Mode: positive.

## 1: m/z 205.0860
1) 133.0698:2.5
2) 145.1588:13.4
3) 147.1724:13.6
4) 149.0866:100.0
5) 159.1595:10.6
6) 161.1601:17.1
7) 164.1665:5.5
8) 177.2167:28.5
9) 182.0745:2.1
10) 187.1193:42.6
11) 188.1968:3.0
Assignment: Ion formula probably C12H13O3+. A better scan would help confirm this. Some main peaks are unassigned, so the spectrum may be mixed. RT = 10.6 min

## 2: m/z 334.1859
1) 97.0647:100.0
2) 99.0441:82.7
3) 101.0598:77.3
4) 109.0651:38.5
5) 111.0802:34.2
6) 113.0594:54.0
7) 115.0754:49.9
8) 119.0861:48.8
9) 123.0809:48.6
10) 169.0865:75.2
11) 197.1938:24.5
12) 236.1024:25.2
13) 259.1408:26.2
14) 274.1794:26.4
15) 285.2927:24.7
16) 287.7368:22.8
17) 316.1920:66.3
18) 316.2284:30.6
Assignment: Ion formula probably C15H28NO7+. The call may need more than this one scan. Confidence 0.58. RT = 10.6 min.
Annotated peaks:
97.0647 C6H9O+
99.0441 C5H7O2+
101.0598 C5H9O2+
109.0651 C7H9O+
111.0802 C7H11O+
113.0594 C6H9O2+
115.0754 C6H11O2+
119.0861 C9H11+
123.0809 C8H11O+
169.0865 C9H13O3+

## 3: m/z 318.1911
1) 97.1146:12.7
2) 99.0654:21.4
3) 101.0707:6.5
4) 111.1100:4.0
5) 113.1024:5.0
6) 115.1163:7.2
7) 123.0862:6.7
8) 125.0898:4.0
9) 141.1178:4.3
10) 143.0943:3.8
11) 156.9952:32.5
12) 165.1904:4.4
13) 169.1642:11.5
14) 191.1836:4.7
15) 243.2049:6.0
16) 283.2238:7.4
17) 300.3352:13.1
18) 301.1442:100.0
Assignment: The ion is C15H28NO6+. A better scan would help confirm this. Some main peaks are unassigned, so the spectrum may be mixed. RT = 10.6 min

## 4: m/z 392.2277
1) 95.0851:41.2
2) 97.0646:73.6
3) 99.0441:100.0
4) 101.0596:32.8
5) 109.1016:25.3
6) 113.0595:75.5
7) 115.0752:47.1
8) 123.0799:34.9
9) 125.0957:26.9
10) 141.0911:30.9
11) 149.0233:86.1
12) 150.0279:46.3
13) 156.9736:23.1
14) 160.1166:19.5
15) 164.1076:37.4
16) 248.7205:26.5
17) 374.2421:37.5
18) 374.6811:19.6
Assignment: Ion formula probably C18H34NO8+. The call may need more than this one scan. Confidence 0.65. RT = 10.7 min.
Annotated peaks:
95.0851 C7H11+
97.0646 C6H9O+
99.0441 C5H7O2+
101.0596 C5H9O2+
109.1016 C8H13+
113.0595 C6H9O2+
115.0752 C6H11O2+
123.0799 C8H11O+
125.0957 C8H13O+
141.0911 C8H13O2+
149.0233 C8H5O3+
164.1076 C10H14NO+

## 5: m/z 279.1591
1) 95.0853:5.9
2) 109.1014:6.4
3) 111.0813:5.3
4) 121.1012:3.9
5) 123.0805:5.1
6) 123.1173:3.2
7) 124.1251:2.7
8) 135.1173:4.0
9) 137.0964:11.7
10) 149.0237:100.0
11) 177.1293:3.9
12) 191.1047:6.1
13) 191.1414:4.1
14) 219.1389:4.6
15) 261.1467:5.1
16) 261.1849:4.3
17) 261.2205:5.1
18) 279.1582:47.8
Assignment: Likely formula C16H22O4 ([M+H]+, ion C16H23O4+). Class: Benzene and substituted derivatives. Confidence 0.94. RT = 10.7 min.
Annotated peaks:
95.0853 C7H11+
109.1014 C8H13+
111.0813 C7H11O+
123.0805 C8H11O+
135.1173 C10H15+
137.0964 C9H13O+
149.0237 C8H5O3+
219.1389 C14H19O2+
279.1582 precursor
Ranked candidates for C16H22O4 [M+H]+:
Dibutyl phthalate, CCCCOC(=O)c1ccccc1C(=O)OCCCC 30%
Diisobutyl phthalate, CC(C)COC(=O)c1ccccc1C(=O)OCC(C)C 7%
MEHP, CCCCC(CC)COC(=O)c1ccccc1C(=O)O 5%
none of these 58%

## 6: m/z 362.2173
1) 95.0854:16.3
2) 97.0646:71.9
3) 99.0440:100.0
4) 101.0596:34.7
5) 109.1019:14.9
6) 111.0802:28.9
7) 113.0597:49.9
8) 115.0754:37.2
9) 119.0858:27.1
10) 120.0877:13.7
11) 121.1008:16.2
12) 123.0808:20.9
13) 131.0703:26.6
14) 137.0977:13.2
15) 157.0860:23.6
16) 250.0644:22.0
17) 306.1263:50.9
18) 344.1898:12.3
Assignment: Ion formula probably C17H32NO7+. Confidence 0.59. RT = 10.7 min.
Annotated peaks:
95.0854 C7H11+
97.0646 C6H9O+
99.0440 C5H7O2+
101.0596 C5H9O2+
109.1019 C8H13+
111.0802 C7H11O+
113.0597 C6H9O2+
115.0754 C6H11O2+
119.0858 C9H11+
121.1008 C9H13+
123.0808 C8H11O+
131.0703 C6H11O3+
157.0860 C8H13O3+

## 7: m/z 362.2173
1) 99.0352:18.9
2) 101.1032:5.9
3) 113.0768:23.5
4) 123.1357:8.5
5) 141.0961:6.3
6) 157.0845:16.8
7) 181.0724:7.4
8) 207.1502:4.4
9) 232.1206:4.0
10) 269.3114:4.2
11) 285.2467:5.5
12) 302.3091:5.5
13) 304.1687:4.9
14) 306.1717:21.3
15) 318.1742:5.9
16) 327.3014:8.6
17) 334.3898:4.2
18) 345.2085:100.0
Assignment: The ion is C17H32NO7+. A better scan would help confirm this. Some main peaks are unassigned, so the spectrum may be mixed. RT = 10.8 min

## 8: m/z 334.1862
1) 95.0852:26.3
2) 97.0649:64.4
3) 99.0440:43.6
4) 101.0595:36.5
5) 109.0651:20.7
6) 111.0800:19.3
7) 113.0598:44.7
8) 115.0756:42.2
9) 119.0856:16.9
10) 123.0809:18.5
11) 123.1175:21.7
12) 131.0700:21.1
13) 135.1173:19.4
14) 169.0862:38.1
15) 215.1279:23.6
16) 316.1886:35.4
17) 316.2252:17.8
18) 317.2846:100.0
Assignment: Ion formula probably C15H28NO7+. A better scan would help confirm this. Confidence 0.87. RT = 10.8 min.
Annotated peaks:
95.0852 C7H11+
97.0649 C6H9O+
99.0440 C5H7O2+
101.0595 C5H9O2+
109.0651 C7H9O+
111.0800 C7H11O+
113.0598 C6H9O2+
115.0756 C6H11O2+
119.0856 C9H11+
123.0809 C8H11O+
123.1175 C9H15+
131.0700 C6H11O3+
135.1173 C10H15+
169.0862 C9H13O3+
215.1279 C11H19O4+

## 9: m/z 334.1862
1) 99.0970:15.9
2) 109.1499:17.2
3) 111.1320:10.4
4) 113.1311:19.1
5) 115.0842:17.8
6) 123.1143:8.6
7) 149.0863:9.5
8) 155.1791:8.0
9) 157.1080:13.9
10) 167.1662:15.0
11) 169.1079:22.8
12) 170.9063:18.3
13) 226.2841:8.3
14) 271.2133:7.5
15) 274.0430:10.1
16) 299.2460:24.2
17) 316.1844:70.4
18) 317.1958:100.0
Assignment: Ion formula probably C15H28NO7+. A better scan would help confirm this. Some main peaks are unassigned, so the spectrum may be mixed. RT = 10.8 min

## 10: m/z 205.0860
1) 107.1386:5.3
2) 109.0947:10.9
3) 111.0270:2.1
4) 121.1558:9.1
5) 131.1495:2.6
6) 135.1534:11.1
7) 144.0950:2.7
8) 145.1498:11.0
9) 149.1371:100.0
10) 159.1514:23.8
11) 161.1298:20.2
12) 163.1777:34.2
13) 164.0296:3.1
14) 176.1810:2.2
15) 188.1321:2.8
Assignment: Ion formula probably C12H13O3+. A better scan would help confirm this. Some main peaks are unassigned, so the spectrum may be mixed. RT = 10.8 min

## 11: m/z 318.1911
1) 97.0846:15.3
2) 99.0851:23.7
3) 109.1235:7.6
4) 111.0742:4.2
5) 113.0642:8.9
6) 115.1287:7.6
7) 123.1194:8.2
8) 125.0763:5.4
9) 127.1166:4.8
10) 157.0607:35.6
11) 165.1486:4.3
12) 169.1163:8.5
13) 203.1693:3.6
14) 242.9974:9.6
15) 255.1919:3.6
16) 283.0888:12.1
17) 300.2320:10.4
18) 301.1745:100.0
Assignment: The ion is C15H28NO6+. A better scan would help confirm this. Some main peaks are unassigned, so the spectrum may be mixed. RT = 10.8 min

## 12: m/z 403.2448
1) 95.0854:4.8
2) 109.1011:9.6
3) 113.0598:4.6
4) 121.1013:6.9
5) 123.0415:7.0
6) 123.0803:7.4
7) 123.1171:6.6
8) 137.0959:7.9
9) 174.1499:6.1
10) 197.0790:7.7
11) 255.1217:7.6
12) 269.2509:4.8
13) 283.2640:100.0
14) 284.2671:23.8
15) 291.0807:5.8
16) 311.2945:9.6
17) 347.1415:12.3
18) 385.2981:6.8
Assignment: Ion formula probably C22H36NaO5+. Confidence 0.52. RT = 10.8 min.
Annotated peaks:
95.0854 C7H11+
109.1011 C8H13+
113.0598 C6H9O2+
121.1013 C9H13+
123.0415 C5H8NaO2+
123.0803 C8H11O+
123.1171 C9H15+
137.0959 C9H13O+
197.0790 C8H14NaO4+
283.2640 C18H35O2+

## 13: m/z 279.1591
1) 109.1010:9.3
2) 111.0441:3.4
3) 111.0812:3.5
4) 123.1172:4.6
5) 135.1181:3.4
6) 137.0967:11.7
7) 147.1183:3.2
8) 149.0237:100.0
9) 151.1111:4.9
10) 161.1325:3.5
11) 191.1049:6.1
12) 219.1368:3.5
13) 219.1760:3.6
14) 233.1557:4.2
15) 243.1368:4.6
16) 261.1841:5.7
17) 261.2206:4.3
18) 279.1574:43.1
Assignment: Likely formula C16H22O4 ([M+H]+, ion C16H23O4+). Class: Benzene and substituted derivatives. Confidence 0.92. RT = 10.9 min.
Annotated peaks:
109.1010 C8H13+
123.1172 C9H15+
137.0967 C9H13O+
149.0237 C8H5O3+
151.1111 C10H15O+
279.1574 precursor
Ranked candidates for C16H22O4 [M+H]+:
Dibutyl phthalate, CCCCOC(=O)c1ccccc1C(=O)OCCCC 30%
Diisobutyl phthalate, CC(C)COC(=O)c1ccccc1C(=O)OCC(C)C 7%
MEHP, CCCCC(CC)COC(=O)c1ccccc1C(=O)O 5%
none of these 58%

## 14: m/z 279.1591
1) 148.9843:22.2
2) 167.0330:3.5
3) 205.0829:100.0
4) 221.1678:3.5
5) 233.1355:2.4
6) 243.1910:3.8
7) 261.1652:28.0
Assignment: The ion is C16H23O4+. A better scan would help confirm this. Some main peaks are unassigned, so the spectrum may be mixed. RT = 10.9 min

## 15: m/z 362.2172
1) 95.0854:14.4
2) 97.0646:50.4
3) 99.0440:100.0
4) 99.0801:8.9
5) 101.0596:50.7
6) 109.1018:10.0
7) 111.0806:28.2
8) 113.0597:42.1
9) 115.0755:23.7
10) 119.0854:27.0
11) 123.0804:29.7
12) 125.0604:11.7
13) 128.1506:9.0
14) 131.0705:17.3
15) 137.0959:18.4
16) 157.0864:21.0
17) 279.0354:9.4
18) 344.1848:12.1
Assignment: Likely formula C17H28O7 ([M+NH4]+, ion C17H32NO7+). Confidence 0.78. RT = 10.9 min.
Annotated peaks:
95.0854 C7H11+
97.0646 C6H9O+
99.0440 C5H7O2+
99.0801 C6H11O+
101.0596 C5H9O2+
109.1018 C8H13+
111.0806 C7H11O+
113.0597 C6H9O2+
115.0755 C6H11O2+
119.0854 C9H11+
123.0804 C8H11O+
125.0604 C7H9O2+
131.0705 C6H11O3+
137.0959 C9H13O+
157.0864 C8H13O3+

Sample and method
Sample origin: Homo sapiens
Mass spectrometer: LTQ Orbitrap Velos
Sample: material: hepatocarcinoma cell line cells; extract: chloroform/methanol lipid phase (MPLEx); treatment: Ebola virus infection; time: 0 h; method: lipidomics LC-MS/MS positive mode, LTQ Orbitrap Velos
Project: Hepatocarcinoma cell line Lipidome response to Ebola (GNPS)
Tags: omics, lipidomics, Ebola
